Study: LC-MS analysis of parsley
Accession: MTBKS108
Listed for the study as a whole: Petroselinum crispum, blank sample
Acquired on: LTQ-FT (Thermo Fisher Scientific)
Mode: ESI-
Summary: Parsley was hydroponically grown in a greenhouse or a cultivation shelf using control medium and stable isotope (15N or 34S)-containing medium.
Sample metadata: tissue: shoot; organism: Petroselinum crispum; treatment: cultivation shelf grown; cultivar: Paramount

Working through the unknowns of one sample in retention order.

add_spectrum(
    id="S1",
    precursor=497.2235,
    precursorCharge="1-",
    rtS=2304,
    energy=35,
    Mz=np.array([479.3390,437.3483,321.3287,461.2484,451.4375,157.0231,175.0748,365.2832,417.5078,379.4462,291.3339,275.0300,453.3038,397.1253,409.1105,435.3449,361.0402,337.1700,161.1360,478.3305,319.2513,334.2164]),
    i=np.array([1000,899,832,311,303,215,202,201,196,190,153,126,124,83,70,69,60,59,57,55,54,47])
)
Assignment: Ion formula probably C21H37O13-. A better scan would help confirm this. Some main peaks are unassigned, so the spectrum may be mixed.

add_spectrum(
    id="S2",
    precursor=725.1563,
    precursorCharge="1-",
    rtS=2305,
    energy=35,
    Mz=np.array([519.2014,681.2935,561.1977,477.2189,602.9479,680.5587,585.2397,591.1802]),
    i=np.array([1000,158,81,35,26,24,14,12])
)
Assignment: Ion formula probably C29H32F3O18-. Another ion of the same compound would help confirm this. Estimated probability 0.64.

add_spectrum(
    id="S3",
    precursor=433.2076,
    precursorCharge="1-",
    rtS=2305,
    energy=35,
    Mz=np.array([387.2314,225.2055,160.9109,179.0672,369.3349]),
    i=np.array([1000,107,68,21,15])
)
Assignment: Ion formula probably C20H33O10-. A better scan would help confirm this. Some main peaks are unassigned, so the spectrum may be mixed.

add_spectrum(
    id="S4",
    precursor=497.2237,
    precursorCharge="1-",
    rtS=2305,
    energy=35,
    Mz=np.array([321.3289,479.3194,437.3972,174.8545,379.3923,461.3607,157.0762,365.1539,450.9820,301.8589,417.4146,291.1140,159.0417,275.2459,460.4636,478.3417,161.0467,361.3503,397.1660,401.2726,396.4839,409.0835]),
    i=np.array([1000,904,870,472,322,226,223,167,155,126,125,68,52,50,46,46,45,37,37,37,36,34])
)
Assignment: Ion formula probably C21H37O13-. A better scan would help confirm this. Some main peaks are unassigned, so the spectrum may be mixed.

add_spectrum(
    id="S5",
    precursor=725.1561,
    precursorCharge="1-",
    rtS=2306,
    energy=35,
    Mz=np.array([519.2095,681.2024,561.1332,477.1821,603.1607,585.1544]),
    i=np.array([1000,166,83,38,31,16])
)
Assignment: Tentative formulas, best first: C24H38O23P- (score 0.37, explains 81%).

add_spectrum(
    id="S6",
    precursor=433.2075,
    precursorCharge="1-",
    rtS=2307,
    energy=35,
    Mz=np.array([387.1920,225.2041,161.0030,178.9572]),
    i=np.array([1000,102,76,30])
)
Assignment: Ion formula probably C20H33O10-. A better scan would help confirm this. Some main peaks are unassigned, so the spectrum may be mixed.

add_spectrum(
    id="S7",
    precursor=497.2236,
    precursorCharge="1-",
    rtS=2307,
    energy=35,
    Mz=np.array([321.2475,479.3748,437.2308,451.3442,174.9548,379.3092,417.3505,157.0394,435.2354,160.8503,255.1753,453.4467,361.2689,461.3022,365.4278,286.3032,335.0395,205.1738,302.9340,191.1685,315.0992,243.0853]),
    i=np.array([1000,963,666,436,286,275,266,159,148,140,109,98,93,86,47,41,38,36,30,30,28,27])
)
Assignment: Ion formula probably C21H37O13-. A better scan would help confirm this. Some main peaks are unassigned, so the spectrum may be mixed.

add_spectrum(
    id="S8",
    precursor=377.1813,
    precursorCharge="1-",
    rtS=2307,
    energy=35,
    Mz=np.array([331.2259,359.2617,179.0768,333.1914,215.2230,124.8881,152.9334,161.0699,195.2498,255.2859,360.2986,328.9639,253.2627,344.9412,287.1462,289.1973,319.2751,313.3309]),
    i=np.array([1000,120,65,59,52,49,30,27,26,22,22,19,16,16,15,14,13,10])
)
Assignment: Ion formula probably C17H29O9-. A better scan would help confirm this. Some main peaks are unassigned, so the spectrum may be mixed.

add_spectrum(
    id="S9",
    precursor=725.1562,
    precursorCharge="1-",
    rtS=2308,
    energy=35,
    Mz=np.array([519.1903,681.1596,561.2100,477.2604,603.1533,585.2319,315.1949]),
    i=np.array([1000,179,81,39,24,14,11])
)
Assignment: Ion formula probably C29H32F3O18-. Another ion of the same compound would help confirm this.

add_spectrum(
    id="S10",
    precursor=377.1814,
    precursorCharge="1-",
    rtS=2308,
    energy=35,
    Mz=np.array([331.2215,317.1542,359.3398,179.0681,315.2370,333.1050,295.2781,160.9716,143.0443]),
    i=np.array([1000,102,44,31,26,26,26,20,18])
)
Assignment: Ion formula probably C17H29O9-. A better scan would help confirm this. Some main peaks are unassigned, so the spectrum may be mixed.

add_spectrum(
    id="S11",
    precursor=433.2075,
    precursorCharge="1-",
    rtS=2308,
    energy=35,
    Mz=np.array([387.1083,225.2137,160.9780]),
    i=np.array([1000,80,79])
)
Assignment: Ion formula probably C20H33O10-. A better scan would help confirm this. Some main peaks are unassigned, so the spectrum may be mixed.

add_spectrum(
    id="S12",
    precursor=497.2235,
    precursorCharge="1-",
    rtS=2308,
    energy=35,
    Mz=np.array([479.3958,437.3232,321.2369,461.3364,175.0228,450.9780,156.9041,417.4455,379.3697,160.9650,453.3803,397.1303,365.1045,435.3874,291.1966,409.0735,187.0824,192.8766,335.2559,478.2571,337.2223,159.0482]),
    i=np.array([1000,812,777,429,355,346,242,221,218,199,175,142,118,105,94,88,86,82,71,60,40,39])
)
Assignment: Ion formula probably C21H37O13-. A better scan would help confirm this. Some main peaks are unassigned, so the spectrum may be mixed.

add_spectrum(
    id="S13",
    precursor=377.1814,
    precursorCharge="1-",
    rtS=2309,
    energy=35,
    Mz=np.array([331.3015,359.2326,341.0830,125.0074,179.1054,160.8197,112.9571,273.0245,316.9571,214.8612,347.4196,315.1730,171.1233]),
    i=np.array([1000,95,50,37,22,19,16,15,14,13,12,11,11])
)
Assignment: Ion formula probably C17H29O9-. A better scan would help confirm this. Some main peaks are unassigned, so the spectrum may be mixed.

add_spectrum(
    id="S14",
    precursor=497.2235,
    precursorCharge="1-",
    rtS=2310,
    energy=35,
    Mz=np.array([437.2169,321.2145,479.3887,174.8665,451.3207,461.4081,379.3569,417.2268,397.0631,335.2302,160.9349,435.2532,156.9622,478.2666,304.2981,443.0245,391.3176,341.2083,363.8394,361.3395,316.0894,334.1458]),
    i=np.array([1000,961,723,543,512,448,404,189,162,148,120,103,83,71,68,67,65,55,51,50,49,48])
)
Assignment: Ion formula probably C21H37O13-. A better scan would help confirm this. Some main peaks are unassigned, so the spectrum may be mixed.

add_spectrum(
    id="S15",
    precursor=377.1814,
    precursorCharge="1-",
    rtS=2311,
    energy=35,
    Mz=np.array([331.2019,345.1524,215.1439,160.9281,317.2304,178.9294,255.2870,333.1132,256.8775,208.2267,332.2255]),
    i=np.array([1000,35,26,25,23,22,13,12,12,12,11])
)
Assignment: Ion formula probably C17H29O9-. A better scan would help confirm this. Some main peaks are unassigned, so the spectrum may be mixed.

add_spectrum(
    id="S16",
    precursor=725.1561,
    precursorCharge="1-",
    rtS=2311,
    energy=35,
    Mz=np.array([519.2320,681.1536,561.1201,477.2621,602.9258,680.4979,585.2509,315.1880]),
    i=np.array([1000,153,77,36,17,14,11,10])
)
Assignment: Ion formula probably C29H32F3O18-. Another ion of the same compound would help confirm this. Some main peaks are unassigned, so the spectrum may be mixed.

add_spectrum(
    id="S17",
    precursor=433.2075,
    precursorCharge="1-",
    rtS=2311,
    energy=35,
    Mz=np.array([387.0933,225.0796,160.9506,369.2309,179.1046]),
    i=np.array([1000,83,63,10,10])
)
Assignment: Ion formula probably C20H33O10-. A better scan would help confirm this. Some main peaks are unassigned, so the spectrum may be mixed.

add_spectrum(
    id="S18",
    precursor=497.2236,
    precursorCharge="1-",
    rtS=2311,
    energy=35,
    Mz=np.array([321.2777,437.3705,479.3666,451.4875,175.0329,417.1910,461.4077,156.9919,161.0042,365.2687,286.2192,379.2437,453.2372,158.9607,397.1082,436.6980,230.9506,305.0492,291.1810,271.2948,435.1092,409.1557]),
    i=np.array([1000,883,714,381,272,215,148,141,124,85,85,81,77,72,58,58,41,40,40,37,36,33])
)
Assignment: Ion formula probably C21H37O13-. A better scan would help confirm this. Some main peaks are unassigned, so the spectrum may be mixed.

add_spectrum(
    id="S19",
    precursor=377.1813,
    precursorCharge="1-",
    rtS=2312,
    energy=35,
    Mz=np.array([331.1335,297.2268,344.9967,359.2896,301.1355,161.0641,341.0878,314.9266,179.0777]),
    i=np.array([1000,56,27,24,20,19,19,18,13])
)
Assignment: Ion formula probably C17H29O9-. A better scan would help confirm this. Some main peaks are unassigned, so the spectrum may be mixed.

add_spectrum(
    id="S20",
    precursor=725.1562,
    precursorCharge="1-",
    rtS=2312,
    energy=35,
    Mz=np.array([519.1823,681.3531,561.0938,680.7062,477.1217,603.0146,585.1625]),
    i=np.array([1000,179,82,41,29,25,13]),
    ion=["","","C16H24F3O18-","","","",""]
)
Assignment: Ion formula probably C29H32F3O18-. Another ion of the same compound would help confirm this. Estimated probability 0.73.

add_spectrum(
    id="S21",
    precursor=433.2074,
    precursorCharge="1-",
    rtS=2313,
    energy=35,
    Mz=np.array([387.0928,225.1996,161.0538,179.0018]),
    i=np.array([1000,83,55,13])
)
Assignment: Ion formula probably C20H33O10-. A better scan would help confirm this. Some main peaks are unassigned, so the spectrum may be mixed.

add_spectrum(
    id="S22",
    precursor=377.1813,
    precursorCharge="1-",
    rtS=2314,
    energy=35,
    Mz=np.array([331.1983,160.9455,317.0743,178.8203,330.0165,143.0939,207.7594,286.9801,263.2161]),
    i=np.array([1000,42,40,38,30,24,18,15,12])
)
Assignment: Ion formula probably C17H29O9-. A better scan would help confirm this. Some main peaks are unassigned, so the spectrum may be mixed.
